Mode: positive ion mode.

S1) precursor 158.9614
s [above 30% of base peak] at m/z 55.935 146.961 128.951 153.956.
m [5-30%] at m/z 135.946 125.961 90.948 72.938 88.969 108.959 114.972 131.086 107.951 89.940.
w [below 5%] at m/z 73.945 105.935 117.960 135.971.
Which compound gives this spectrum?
Likely inorganic or metal-containing ion. RT 4.2 min.

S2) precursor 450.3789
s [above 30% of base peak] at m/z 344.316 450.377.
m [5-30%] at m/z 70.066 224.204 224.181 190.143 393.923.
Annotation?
Likely CCCCCCCCCCCCN(CCOCCOCCO)CCOCCOCCO or a close isomer (C24H51NO6, [M+H]+). RT 4.2 min.
Peak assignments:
  70.066 C4H8N+
  190.143 C9H20NO3+
  344.316 C20H42NO3+
  450.377 precursor
Chance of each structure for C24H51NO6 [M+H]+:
  CCCCCCCCCCCCN(CCOCCOCCO)CCOCCOCCO, p=0.71
  other, p=0.29

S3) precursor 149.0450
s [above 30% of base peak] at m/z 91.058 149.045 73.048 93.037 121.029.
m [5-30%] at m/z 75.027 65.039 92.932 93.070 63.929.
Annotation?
Formula: undetermined. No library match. RT 4.3 min.

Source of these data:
Listed for the study as a whole: Botrytis cinerea, Bacillus subtilis
Mass spectrometer: Q Exactive HF
Method: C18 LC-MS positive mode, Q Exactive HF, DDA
Title: Botrytis-Bacillus - Interaction
Keywords: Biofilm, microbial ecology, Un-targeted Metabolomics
